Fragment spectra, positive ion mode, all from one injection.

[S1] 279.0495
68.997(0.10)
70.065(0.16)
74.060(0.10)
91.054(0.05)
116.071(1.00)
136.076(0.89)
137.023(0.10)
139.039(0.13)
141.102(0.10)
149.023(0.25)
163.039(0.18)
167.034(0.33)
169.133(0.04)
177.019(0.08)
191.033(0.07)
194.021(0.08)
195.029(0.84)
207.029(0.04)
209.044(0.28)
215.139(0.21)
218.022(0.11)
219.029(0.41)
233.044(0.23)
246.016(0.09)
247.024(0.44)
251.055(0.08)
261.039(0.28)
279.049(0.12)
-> Losses from the precursor: H2O to 261.039, CH4O to 247.024, CH2O2 to 233.044, C2H4O2 to 219.029. Low-mass fragments fit 139.039 C7H7O3+, 116.071 C5H10NO2+, 74.060 C3H8NO+, 70.065 C4H8N+. No formula scored well. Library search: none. RT = 0.6 min

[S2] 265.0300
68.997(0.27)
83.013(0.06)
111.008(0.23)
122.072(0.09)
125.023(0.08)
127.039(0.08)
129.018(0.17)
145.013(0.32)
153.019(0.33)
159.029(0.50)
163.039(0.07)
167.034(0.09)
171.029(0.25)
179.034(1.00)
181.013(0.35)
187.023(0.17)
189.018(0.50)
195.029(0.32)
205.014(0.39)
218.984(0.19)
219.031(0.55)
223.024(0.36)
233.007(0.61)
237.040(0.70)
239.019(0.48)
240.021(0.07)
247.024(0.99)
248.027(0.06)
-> Low-mass fragments fit 111.008 C5H3O3+. No formula scored well. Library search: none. RT = 0.6 min

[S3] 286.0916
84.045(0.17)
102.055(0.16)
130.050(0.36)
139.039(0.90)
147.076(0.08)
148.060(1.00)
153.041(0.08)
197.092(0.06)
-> C12H16NO7+; most likely C12H15NO7 as [M+H]+. No structure assigned. Class: Carboxylic acids and derivatives. RT = 0.4 min.
Peak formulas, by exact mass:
- m/z 84.045 C4H6NO+
- m/z 102.055 C4H8NO2+ loss of C8H8O5
- m/z 130.050 C5H8NO3+ loss of C7H8O4
- m/z 139.039 C7H7O3+ loss of C5H9NO4
- m/z 148.060 C5H10NO4+ loss of C7H6O3

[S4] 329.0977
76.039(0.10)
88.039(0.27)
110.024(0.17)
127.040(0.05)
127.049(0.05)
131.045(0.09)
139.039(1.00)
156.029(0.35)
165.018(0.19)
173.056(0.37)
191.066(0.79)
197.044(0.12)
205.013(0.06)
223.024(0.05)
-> Best ion formula, uncertain: C13H17N2O8+. RT = 0.4 min.
Peak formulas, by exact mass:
- m/z 76.039 C2H6NO2+
- m/z 88.039 C3H6NO2+
- m/z 110.024 C5H4NO2+
- m/z 131.045 C4H7N2O3+ loss of C9H10O5
- m/z 139.039 C7H7O3+ loss of C6H10N2O5
- m/z 156.029 C6H6NO4+ loss of C7H11NO4
- m/z 165.018 C8H5O4+ loss of C5H12N2O4
- m/z 173.056 C6H9N2O4+ loss of C7H8O4
- m/z 191.066 C6H11N2O5+ loss of C7H6O3
- m/z 197.044 C9H9O5+ loss of C4H8N2O3
- m/z 223.024 C10H7O6+ loss of C3H10N2O2

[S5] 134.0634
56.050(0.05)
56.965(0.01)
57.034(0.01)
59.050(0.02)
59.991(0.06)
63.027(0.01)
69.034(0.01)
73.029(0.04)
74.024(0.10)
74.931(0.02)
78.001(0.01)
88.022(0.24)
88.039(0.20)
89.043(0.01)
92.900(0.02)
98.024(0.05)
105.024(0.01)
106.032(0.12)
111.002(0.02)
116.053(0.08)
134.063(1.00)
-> C5H12NOS+; most likely C5H11NOS as [M+H]+. No structure assigned. RT = 0.7 min.
Peak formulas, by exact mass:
- m/z 56.050 C3H6N+ loss of C2H6OS
- m/z 57.034 C3H5O+ loss of C2H7NS
- m/z 59.050 C3H7O+ loss of C2H5NS
- m/z 59.991 CH2NS+ loss of C4H10O
- m/z 63.027 C2H7S+ loss of C3H5NO
- m/z 69.034 C4H5O+ loss of CH7NS
- m/z 78.001 CH4NOS+ loss of C4H8
- m/z 88.022 C3H6NS+ loss of C2H6O
- m/z 106.032 C3H8NOS+ loss of C2H4
- m/z 116.053 C5H10NS+ loss of H2O
- m/z 134.063 precursor

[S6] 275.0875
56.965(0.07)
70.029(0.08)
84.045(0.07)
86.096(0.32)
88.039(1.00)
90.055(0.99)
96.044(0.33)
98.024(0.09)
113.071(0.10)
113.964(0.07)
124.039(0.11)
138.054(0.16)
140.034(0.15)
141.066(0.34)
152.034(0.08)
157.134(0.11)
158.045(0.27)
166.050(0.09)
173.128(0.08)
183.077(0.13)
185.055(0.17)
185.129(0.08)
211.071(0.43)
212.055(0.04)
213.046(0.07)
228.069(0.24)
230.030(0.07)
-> Best ion formula, uncertain: C10H15N2O7+. RT = 0.5 min.
Peak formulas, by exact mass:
- m/z 70.029 C3H4NO+
- m/z 84.045 C4H6NO+ loss of C6H9NO6
- m/z 86.096 C5H12N+ loss of C5H3NO7
- m/z 88.039 C3H6NO2+ loss of C7H9NO5
- m/z 90.055 C3H8NO2+ loss of C7H7NO5
- m/z 96.044 C5H6NO+ loss of C5H9NO6
- m/z 98.024 C4H4NO2+ loss of C6H11NO5
- m/z 113.071 C5H9N2O+ loss of C5H6O6
- m/z 124.039 C6H6NO2+ loss of C4H9NO5
- m/z 138.054 C7H8NO2+ loss of C3H7NO5
- m/z 140.034 C6H6NO3+ loss of C4H9NO4
- m/z 141.066 C6H9N2O2+ loss of C4H6O5
- m/z 152.034 C7H6NO3+ loss of C3H9NO4
- m/z 158.045 C6H8NO4+ loss of C4H7NO3
- m/z 166.050 C8H8NO3+ loss of C2H7NO4
- m/z 183.077 C8H11N2O3+ loss of C2H4O4
- m/z 185.055 C7H9N2O4+ loss of C3H6O3
- m/z 211.071 C9H11N2O4+ loss of CH2O2 + H2O
- m/z 212.055 C9H10NO5+ loss of CH5NO2
- m/z 230.030 C8H8NO7+ loss of C2H7N

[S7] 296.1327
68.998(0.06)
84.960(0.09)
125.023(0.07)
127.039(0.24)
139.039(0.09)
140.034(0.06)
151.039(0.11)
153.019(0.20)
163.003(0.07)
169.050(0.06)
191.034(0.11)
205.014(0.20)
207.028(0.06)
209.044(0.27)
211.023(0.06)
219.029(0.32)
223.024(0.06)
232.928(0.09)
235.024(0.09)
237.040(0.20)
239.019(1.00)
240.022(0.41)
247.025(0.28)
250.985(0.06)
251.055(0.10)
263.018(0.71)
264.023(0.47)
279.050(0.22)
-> Best ion formula, uncertain: C11H22NO8+. This scan alone may not settle the call. Some main peaks are unassigned, so the spectrum may be mixed. RT = 0.7 min

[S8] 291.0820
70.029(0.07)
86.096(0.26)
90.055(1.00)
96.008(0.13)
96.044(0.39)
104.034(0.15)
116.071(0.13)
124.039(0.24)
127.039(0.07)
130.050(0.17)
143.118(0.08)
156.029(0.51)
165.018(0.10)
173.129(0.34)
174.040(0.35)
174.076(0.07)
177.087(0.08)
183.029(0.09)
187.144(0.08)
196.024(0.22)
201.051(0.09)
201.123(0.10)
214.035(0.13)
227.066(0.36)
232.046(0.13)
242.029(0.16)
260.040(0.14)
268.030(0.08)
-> C10H15N2O8+; most likely C10H14N2O8 as [M+H]+. No structure assigned. RT = 0.5 min.
Peak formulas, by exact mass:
- m/z 70.029 C3H4NO+
- m/z 86.096 C5H12N+
- m/z 90.055 C3H8NO2+
- m/z 96.008 C4H2NO2+ loss of C6H13NO6
- m/z 96.044 C5H6NO+ loss of C5H9NO7
- m/z 104.034 C3H6NO3+ loss of C7H9NO5
- m/z 116.071 C5H10NO2+ loss of C5H5NO6
- m/z 124.039 C6H6NO2+ loss of C4H9NO6
- m/z 127.039 C6H7O3+ loss of C4H8N2O5
- m/z 130.050 C5H8NO3+ loss of C5H7NO5
- m/z 156.029 C6H6NO4+ loss of C4H9NO4
- m/z 165.018 C8H5O4+ loss of C2H10N2O4
- m/z 174.040 C6H8NO5+ loss of C4H7NO3
- m/z 174.076 C7H12NO4+ loss of C3H3NO4
- m/z 177.087 C6H13N2O4+ loss of C4H2O4
- m/z 183.029 C8H7O5+ loss of C2H8N2O3
- m/z 196.024 C8H6NO5+ loss of C2H9NO3
- m/z 201.051 C7H9N2O5+ loss of C3H6O3
- m/z 214.035 C8H8NO6+ loss of C2H7NO2
- m/z 227.066 C9H11N2O5+ loss of CH2O2 + H2O
- m/z 232.046 C8H10NO7+ loss of C2H5NO
- m/z 242.029 C9H8NO7+ loss of CH7NO
- m/z 260.040 C9H10NO8+ loss of CH5N
Candidates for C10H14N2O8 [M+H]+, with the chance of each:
- CC(NC(=O)C(CC(=O)O)NC(=O)C(=O)CO)C(=O)O (in silico) 0.09
- CC(NC(=O)C(CO)NC(=O)C(=O)CC(=O)O)C(=O)O (in silico) 0.04
- other 0.87

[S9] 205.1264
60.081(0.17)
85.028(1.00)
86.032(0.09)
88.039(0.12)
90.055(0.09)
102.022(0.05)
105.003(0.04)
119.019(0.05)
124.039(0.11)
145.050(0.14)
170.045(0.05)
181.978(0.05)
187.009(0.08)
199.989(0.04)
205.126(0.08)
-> Ion formula C9H18NO4+; adduct and structure open. Class: Carboxylic acids and derivatives. What was isolated is the M+1 isotope of that ion. RT = 0.4 min

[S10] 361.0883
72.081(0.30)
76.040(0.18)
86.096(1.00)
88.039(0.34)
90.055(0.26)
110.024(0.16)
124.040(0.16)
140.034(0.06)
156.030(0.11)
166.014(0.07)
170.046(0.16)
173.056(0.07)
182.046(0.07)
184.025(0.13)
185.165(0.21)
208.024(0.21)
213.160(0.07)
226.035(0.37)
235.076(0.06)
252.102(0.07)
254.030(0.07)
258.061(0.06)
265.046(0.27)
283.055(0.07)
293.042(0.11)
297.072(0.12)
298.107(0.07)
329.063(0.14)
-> Losses from the precursor: CH4O to 329.063, CH2O2 + H2O to 297.072. Low-mass fragments fit 140.034 C6H6NO3+, 124.040 C6H6NO2+, 110.024 C5H4NO2+, 90.055 C3H8NO2+, 88.039 C3H6NO2+, 86.096 C5H12N+, 76.040 C2H6NO2+, 72.081 C4H10N+. Tentative formulas, best first: C14H21N2O5S2+ 0.26; C13H17N2O10+ 0.10. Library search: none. RT = 0.6 min

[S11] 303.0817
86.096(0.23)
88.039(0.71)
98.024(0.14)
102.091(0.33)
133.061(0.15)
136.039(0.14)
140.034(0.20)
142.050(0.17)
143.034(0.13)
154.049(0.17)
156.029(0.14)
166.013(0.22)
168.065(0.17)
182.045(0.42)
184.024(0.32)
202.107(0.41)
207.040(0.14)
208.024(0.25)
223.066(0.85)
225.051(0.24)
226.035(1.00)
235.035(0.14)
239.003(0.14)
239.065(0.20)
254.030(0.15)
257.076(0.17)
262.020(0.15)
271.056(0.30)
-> Best ion formula, uncertain: C11H15N2O8+. RT = 0.5 min.
Peak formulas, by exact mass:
- m/z 86.096 C5H12N+
- m/z 88.039 C3H6NO2+
- m/z 98.024 C4H4NO2+
- m/z 102.091 C5H12NO+
- m/z 133.061 C4H9N2O3+ loss of C7H6O5
- m/z 136.039 C7H6NO2+ loss of C4H9NO6
- m/z 140.034 C6H6NO3+ loss of C5H9NO5
- m/z 142.050 C6H8NO3+ loss of C5H7NO5
- m/z 143.034 C6H7O4+ loss of C5H8N2O4
- m/z 154.049 C7H8NO3+ loss of C4H7NO5
- m/z 156.029 C6H6NO4+ loss of C5H9NO4
- m/z 166.013 C7H4NO4+ loss of C4H11NO4
- m/z 168.065 C8H10NO3+ loss of C3H5NO5
- m/z 182.045 C8H8NO4+ loss of C3H7NO4
- m/z 184.024 C7H6NO5+ loss of C4H9NO3
- m/z 207.040 C9H7N2O4+ loss of C2H8O4
- m/z 208.024 C9H6NO5+ loss of C2H9NO3
- m/z 225.051 C9H9N2O5+ loss of C2H6O3
- m/z 226.035 C9H8NO6+ loss of C2H7NO2
- m/z 235.035 C10H7N2O5+ loss of CH8O3
- m/z 239.065 C10H11N2O5+ loss of CH2O2 + H2O
- m/z 254.030 C10H8NO7+ loss of CH7NO
- m/z 257.076 C10H13N2O6+ loss of CH2O2
- m/z 271.056 C10H11N2O7+ loss of CH4O

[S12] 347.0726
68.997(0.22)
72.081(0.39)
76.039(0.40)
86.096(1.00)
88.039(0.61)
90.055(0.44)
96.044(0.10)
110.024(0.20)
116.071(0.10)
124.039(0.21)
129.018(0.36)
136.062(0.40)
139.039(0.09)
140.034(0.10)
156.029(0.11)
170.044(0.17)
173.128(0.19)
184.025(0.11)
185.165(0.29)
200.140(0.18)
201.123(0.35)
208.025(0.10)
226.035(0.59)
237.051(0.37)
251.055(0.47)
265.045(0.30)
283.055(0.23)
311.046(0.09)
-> Low-mass fragments fit 140.034 C6H6NO3+, 124.039 C6H6NO2+, 116.071 C5H10NO2+, 110.024 C5H4NO2+, 90.055 C3H8NO2+, 88.039 C3H6NO2+, 86.096 C5H12N+, 76.039 C2H6NO2+, 72.081 C4H10N+. Tentative formulas, best first: C13H19N2O5S2+ 0.09. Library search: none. RT = 0.5 min

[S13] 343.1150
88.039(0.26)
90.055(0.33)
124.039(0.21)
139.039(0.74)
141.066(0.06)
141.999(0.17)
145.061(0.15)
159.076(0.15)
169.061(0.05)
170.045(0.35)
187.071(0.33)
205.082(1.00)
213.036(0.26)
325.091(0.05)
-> Low-mass fragments fit 159.076 C6H11N2O3+, 145.061 C5H9N2O3+, 141.066 C6H9N2O2+, 90.055 C3H8NO2+, 88.039 C3H6NO2+. Tentative formulas, best first: C14H19N2O8+ 0.11. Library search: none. RT = 0.5 min

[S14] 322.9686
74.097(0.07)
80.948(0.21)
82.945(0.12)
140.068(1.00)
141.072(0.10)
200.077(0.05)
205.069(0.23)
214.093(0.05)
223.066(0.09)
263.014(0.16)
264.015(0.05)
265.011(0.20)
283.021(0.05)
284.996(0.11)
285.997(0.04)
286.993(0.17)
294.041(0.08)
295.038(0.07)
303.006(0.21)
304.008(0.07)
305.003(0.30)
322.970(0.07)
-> Losses from the precursor: HCl to 286.993. Low-mass fragments fit 74.097 C4H12N+. No formula scored well. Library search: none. RT = 0.3 min

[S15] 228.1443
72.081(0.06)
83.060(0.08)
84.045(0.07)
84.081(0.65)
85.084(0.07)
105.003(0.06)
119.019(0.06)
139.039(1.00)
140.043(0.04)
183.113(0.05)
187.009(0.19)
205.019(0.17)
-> Best ion formula, uncertain: C8H22NO6+. Another ion of the same compound would help confirm this. Some main peaks are unassigned, so the spectrum may be mixed. RT = 0.4 min

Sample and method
Source given for the study: environmental samples
Mass spectrometer: Q Exactive
Preparation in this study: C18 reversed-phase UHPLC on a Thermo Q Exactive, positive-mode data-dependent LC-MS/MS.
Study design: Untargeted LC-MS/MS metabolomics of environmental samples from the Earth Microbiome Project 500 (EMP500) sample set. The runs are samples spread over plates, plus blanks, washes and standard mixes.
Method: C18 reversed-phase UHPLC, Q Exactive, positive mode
Study: EMP 500 Metabolomics
